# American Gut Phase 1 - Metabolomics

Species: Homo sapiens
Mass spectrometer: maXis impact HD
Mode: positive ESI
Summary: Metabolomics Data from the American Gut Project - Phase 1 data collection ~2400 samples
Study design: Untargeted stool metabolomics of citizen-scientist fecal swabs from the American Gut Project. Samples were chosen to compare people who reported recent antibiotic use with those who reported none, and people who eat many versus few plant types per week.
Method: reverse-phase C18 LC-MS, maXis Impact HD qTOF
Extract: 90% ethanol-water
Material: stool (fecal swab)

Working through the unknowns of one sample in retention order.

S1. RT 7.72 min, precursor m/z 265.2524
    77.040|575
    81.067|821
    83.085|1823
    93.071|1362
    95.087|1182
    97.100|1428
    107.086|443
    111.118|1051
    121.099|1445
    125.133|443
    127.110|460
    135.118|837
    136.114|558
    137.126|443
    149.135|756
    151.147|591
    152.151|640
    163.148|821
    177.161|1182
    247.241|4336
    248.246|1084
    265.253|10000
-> Composition C18H33O+; not identified further. This scan alone may not settle the call.

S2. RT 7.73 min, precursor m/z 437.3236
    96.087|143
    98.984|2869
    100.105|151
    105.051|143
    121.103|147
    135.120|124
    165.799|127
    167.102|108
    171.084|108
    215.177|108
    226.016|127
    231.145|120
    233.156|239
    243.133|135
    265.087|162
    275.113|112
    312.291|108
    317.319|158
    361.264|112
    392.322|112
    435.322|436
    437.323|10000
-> Tentative composition C24H46NaO5+. Another ion of the same compound would help confirm this. Confidence 0.69.

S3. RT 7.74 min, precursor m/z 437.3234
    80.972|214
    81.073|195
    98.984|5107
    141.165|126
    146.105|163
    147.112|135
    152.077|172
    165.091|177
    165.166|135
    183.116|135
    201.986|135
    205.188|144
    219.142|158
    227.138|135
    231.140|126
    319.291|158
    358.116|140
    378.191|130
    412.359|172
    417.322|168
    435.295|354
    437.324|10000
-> Tentative composition C24H46NaO5+. Another ion of the same compound would help confirm this. Confidence 0.63.

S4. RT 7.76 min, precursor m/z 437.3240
    83.084|186
    98.984|6465
    111.080|160
    133.092|197
    133.103|218
    139.078|165
    139.111|208
    141.128|170
    149.092|170
    151.072|165
    155.069|170
    161.097|223
    165.094|282
    166.099|160
    248.177|165
    267.176|170
    288.073|170
    296.206|208
    351.326|271 (C23H43O2+ (loss of CH3NaO3))
    435.290|255
    435.348|202
    437.324|10000 (C24H46NaO5+ (precursor))
-> Tentative composition C24H46NaO5+. Another ion of the same compound would help confirm this. Confidence 0.68.

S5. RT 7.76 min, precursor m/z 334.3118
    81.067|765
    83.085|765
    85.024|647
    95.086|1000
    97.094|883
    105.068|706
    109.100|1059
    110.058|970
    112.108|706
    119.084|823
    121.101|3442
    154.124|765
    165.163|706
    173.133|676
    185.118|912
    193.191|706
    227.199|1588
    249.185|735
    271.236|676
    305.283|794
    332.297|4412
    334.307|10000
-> Low-mass fragments fit 121.101 C9H13+, 95.086 C7H11+, 83.085 C6H11+.

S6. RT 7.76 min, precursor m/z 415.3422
    88.080|454
    151.074|425 (C9H11O2+)
    151.111|397
    195.142|383
    196.176|497
    198.188|397
    205.159|383
    226.218|383
    227.180|539 (C17H23+ (loss of C7H24O5))
    228.196|894
    247.232|383
    255.213|964
    273.229|553
    302.221|454
    309.280|10000 (C20H37O2+ (loss of C4H10O3))
    310.284|3135
    313.252|468 (C22H33O+ (loss of C2H14O4))
    322.275|440
    326.292|383
    355.279|497
    400.379|369
    413.301|681
-> C24H47O5+; most likely C24H46O5 as [M+H]+. No structure assigned. Confidence 0.75.
Ranked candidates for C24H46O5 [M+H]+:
- 2-[2-(2-hydroxyethoxy)ethoxy]ethyl (Z)-octadec-9-enoate, CCCCCCCCC=CCCCCCCCC(=O)OCCOCCOCCO 0.43
- 2-(hydroxymethyl)-4-[(E)-octadec-10-enoxy]oxane-3,5-diol, CCCCCCCC=CCCCCCCCCCOC1C(O)COC(CO)C1O 0.04
- not listed 0.53

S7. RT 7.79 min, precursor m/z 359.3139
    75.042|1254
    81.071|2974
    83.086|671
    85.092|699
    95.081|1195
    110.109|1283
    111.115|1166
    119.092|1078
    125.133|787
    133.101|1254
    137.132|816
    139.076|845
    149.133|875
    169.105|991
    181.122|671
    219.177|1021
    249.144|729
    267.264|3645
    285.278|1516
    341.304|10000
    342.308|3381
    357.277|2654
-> Likely the lipid MG 18:0 (C21H42O4, [M+H]+).

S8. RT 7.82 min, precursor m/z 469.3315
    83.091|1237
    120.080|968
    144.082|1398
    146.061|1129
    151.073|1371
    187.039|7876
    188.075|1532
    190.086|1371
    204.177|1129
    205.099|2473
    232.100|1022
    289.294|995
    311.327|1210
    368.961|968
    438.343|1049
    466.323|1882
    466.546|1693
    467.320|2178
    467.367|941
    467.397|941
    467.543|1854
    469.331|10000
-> Low-mass fragments fit 120.080 C8H10N+.

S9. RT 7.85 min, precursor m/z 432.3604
    85.101|508 (C6H13+)
    98.983|3574
    113.134|721
    119.085|541 (C9H11+)
    133.101|508 (C10H13+)
    151.076|4329 (C9H11O2+)
    152.078|607
    153.056|475
    163.079|557
    166.084|738
    176.082|541 (C9H10N3O+)
    189.090|656 (C12H13O2+)
    191.110|721
    203.109|541
    255.224|623
    358.881|525
    396.348|803
    413.335|640
    413.372|508
    414.348|10000 (C26H44N3O+ (loss of H2O))
    415.348|3181
    430.336|607
-> Tentative composition C26H46N3O2+. This scan alone may not settle the call. Confidence 0.74.

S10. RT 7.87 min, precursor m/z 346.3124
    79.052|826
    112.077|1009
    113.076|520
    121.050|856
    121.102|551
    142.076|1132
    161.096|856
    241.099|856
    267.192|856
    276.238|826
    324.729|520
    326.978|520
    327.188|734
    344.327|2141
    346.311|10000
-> Tentative composition C23H40NO+. This scan alone may not settle the call.

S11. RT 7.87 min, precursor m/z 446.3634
    83.081|354
    95.087|468
    96.045|341
    120.079|341
    125.133|379
    139.065|872
    145.061|443
    153.054|834 (C8H9O3+)
    162.091|10000 (C10H12NO+)
    163.077|695
    165.095|898
    180.104|1656
    183.171|569
    191.183|367
    200.156|341
    223.000|607
    267.267|354
    273.218|392
    297.286|910
    324.733|443
    341.191|392
    429.342|493
-> C28H48NO3+; most likely C28H47NO3 as [M+H]+. No structure assigned. Confidence 0.82.

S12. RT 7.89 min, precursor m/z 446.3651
    81.068|669
    83.084|2067
    87.081|1064 (C5H11O+)
    95.085|1064 (C7H11+)
    111.111|790
    117.068|973
    121.099|1125
    135.126|881
    162.090|10000 (C10H12NO+)
    163.078|729
    163.097|1489
    164.081|1003
    165.091|2462 (C10H13O2+)
    177.092|1520
    209.027|790
    297.278|2493 (C19H37O2+ (loss of C9H11NO))
    342.197|1033
    375.296|1003
    384.316|1064
    427.364|1125
    428.352|1216 (C28H46NO2+ (loss of H2O))
    446.362|6138 (C28H48NO3+ (precursor))
-> C28H48NO3+; most likely C28H47NO3 as [M+H]+. No structure assigned. This scan alone may not settle the call. Confidence 0.77.

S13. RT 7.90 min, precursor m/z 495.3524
    80.055|552
    87.042|920
    89.058|1744
    102.069|659
    125.129|320
    133.086|2480
    143.105|320
    155.100|775
    177.113|1017
    197.144|339
    199.169|368
    221.155|368
    271.214|446
    283.168|417 (C12H28O5P+)
    311.117|330
    311.293|10000 (C20H39O2+ (loss of C4H13N2O4P))
    312.300|2404
    377.324|359
    434.309|349
    435.350|359
    441.268|349
    493.355|978
-> Tentative composition C24H52N2O6P+. This scan alone may not settle the call. Confidence 0.71.

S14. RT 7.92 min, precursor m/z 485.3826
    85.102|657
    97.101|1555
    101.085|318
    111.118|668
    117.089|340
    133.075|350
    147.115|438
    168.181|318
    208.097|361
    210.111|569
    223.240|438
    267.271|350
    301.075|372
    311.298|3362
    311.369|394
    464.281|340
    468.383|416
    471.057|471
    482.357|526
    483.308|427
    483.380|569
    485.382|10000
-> Tentative composition C28H53O6+. This scan alone may not settle the call.

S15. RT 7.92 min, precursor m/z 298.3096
    83.089|778
    84.079|1296
    85.064|454 (C5H9O+)
    100.113|340
    139.110|421
    159.116|356
    163.199|276
    214.219|421
    231.903|373
    238.244|502
    251.834|292
    256.263|10000 (C16H34NO+ (loss of C3H6))
    257.025|373
    257.263|1604
    279.228|340
    298.311|7490 (C19H40NO+ (precursor))
-> C19H40NO+; most likely C19H39NO as [M+H]+. No structure assigned. This scan alone may not settle the call. Confidence 0.86.
